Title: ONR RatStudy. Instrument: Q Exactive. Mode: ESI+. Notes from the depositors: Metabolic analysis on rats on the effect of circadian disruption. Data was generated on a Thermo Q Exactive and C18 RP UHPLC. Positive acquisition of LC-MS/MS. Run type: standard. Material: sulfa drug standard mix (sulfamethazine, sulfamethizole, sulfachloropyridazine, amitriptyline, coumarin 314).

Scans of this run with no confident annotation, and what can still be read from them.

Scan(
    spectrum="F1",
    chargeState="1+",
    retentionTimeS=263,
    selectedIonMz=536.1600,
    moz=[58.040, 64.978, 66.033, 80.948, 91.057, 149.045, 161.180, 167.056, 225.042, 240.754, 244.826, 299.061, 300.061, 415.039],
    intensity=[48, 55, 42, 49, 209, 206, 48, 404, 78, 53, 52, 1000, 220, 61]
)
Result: Reads as siloxane background ion. Confidence 0.95.

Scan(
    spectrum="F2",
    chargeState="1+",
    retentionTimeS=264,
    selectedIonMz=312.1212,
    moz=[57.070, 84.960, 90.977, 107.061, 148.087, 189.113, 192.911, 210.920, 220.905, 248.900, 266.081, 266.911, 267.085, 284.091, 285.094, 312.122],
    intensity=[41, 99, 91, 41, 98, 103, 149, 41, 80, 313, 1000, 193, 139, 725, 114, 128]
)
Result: Tentative composition C18H18NO4+. This scan alone may not settle the call. Confidence 0.53.
Peak assignments: 312.122 = C18H18NO4+ precursor; 284.091 = C16H14NO4+ loss of C2H4; 266.081 = C16H12NO3+ loss of C2H6O; 57.070 = C4H9+

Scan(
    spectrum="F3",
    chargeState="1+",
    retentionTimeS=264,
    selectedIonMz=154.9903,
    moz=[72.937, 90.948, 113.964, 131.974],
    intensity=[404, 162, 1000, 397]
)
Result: Reads as inorganic or metal-containing ion. Confidence 0.80.

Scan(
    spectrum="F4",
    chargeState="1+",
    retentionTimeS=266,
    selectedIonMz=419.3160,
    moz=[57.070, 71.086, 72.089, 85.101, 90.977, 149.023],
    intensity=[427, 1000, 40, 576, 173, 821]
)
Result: C26H43O4+; most likely C26H42O4 as [M+H]+. No structure assigned. Confidence 0.97.
Structure candidates for C26H42O4 [M+H]+, most likely first: Diisononyl phthalate, CC(C)CCCCCCOC(=O)c1ccccc1C(=O)OCCCCCCC(C)C (0.30); Bis(3,5,5-trimethylhexyl) phthalate, CC(CCOC(=O)c1ccccc1C(=O)OCCC(C)CC(C)(C)C)CC(C)(C)C (0.05); bis(2,4-dimethylheptyl) benzene-1,2-dicarboxylate, CCCC(C)CC(C)COC(=O)c1ccccc1C(=O)OCC(C)CC(C)CCC (0.03); something else (0.62)
Peak assignments: 149.023 = C8H5O3+; 85.101 = C6H13+; 71.086 = C5H11+; 57.070 = C4H9+

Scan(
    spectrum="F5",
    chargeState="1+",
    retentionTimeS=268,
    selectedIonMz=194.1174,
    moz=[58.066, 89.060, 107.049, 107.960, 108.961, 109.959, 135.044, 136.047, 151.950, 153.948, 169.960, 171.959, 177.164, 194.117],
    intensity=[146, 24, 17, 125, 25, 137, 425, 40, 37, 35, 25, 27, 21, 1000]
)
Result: C11H16NO2+; most likely C11H15NO2 as [M+H]+. No structure assigned. Confidence 0.90.
Peak assignments: 194.117 = C11H16NO2+ precursor; 135.044 = C8H7O2+ loss of C3H9N; 107.049 = C7H7O+ loss of C4H9NO; 58.066 = C3H8N+ loss of C8H8O2

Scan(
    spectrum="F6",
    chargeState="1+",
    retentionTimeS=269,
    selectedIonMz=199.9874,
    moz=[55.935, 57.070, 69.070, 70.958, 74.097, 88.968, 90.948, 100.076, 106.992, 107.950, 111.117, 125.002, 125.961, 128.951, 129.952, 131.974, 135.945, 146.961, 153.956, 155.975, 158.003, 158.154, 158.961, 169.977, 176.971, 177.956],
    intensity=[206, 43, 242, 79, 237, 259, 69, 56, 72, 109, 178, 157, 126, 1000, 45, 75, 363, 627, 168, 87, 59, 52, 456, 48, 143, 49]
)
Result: Reads as inorganic or metal-containing ion. Confidence 0.80.

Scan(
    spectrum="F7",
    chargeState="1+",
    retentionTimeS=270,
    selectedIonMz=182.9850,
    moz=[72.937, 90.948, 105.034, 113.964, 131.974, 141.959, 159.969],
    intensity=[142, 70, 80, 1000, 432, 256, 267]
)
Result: Reads as inorganic or metal-containing ion. Confidence 0.80.

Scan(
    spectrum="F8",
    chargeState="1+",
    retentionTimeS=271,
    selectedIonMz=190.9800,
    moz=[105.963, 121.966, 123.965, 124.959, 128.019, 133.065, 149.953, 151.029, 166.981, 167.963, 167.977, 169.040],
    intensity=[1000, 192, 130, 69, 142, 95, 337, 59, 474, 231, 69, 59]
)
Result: Reads as inorganic or metal-containing ion. Confidence 0.80.

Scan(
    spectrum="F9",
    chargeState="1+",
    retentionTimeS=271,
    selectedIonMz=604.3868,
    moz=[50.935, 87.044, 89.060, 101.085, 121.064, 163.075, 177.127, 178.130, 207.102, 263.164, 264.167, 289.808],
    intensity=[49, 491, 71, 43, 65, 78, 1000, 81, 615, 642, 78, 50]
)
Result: Likely Cc1cc(CCC(=O)OCCOCCOCCOC(=O)CCc2cc(C)c(O)c(C(C)(C)C)c2)cc(C(C)(C)C)c1O (C34H50O8, [M+NH4]+). Likely class: Benzene and substituted derivatives. Confidence 0.85.
Structure candidates for C34H50O8 [M+NH4]+, most likely first: Cc1cc(CCC(=O)OCCOCCOCCOC(=O)CCc2cc(C)c(O)c(C(C)(C)C)c2)cc(C(C)(C)C)c1O (0.85); something else (0.15)
Peak assignments: 263.164 = C16H23O3+ (piece *CCOC(=O)CCc1cc(C)c(O)c(C(C)(C)C)c1); 207.102 = C12H15O3+; 177.127 = C12H17O+ (piece *Cc1cc(C)c(O)c(C(C)(C)C)c1); 163.075 = C10H11O2+; 121.064 = C8H9O+; 87.044 = C4H7O2+

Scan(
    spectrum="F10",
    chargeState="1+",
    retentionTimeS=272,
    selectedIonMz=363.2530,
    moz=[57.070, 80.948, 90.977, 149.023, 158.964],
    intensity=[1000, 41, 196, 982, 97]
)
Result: Tentatively Diheptyl phthalate, CCCCCCCOC(=O)c1ccccc1C(=O)OCCCCCCC or a related isomer (C22H34O4, [M+H]+). Confidence 0.64.
Structure candidates for C22H34O4 [M+H]+, most likely first: Diisoheptyl phthalate, CC(C)CCCCOC(=O)c1ccccc1C(=O)OCCCCC(C)C (0.30); Diheptyl phthalate, CCCCCCCOC(=O)c1ccccc1C(=O)OCCCCCCC (0.13); bis(4,4-dimethylpentyl) benzene-1,2-dicarboxylate, CC(C)(C)CCCOC(=O)c1ccccc1C(=O)OCCCC(C)(C)C (0.08); bis(2-ethylpentyl) benzene-1,2-dicarboxylate, CCCC(CC)COC(=O)c1ccccc1C(=O)OCC(CC)CCC (0.05); bis(4-methylhexyl) benzene-1,2-dicarboxylate, CCC(C)CCCOC(=O)c1ccccc1C(=O)OCCCC(C)CC (0.05); something else (0.39)
Peak assignments: 149.023 = C8H5O3+; 57.070 = C4H9+

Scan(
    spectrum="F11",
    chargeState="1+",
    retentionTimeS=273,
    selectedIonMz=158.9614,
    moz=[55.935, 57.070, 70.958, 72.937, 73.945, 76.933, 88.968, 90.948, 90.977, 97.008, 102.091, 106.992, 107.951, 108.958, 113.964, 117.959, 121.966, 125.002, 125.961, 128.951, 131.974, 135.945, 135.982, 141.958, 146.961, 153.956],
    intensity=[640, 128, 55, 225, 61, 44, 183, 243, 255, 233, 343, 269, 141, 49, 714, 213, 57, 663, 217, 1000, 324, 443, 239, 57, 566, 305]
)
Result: Reads as inorganic or metal-containing ion. Confidence 0.80.

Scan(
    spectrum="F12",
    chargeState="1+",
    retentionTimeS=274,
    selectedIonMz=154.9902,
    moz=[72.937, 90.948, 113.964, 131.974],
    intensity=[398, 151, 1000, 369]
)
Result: Reads as inorganic or metal-containing ion. Confidence 0.80.

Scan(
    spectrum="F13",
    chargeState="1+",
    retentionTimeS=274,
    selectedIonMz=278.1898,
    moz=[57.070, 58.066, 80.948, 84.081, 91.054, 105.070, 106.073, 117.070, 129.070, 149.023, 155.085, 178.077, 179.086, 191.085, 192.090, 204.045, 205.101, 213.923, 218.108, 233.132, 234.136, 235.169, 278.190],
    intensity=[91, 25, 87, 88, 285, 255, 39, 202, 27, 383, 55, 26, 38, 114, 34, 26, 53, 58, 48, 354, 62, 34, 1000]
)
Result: Composition C20H24N+; not identified further. Likely class: Dibenzocycloheptenes. Confidence 1.00.
Peak assignments: 278.190 = C20H24N+ precursor; 233.132 = C18H17+ loss of C2H7N; 205.101 = C16H13+ loss of C4H11N; 191.085 = C15H11+ loss of C5H13N; 179.086 = C14H11+ loss of C6H13N; 155.085 = C12H11+ loss of C8H13N; 129.070 = C10H9+ loss of C10H15N; 117.070 = C9H9+ loss of C11H15N; 105.070 = C8H9+ loss of C12H15N; 91.054 = C7H7+ loss of C13H17N; 84.081 = C5H10N+ loss of C15H14; 58.066 = C3H8N+; 57.070 = C4H9+

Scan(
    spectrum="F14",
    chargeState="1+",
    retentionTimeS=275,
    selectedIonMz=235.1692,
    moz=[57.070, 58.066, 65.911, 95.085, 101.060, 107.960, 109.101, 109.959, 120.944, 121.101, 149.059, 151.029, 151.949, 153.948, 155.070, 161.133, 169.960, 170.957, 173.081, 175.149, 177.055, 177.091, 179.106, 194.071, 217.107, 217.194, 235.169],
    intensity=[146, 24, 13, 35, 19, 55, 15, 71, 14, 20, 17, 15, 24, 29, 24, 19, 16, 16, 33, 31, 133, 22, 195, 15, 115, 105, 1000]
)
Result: C15H23O2+; most likely C15H22O2 as [M+H]+. No structure assigned.

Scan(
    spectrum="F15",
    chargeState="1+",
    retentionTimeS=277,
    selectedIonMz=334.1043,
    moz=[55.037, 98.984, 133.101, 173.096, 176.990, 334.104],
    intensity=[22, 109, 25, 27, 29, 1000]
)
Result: Tentative composition C18H17NNaO4+. Confidence 0.51.
Peak assignments: 334.104 = C18H17NNaO4+ precursor; 173.096 = C12H13O+ loss of C6H4NNaO3; 133.101 = C10H13+

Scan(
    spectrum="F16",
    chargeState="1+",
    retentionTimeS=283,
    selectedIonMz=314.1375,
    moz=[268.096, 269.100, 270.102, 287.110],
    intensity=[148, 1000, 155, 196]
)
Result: Tentative composition C18H20NO4+. Much of the strong signal is not assigned to this ion.
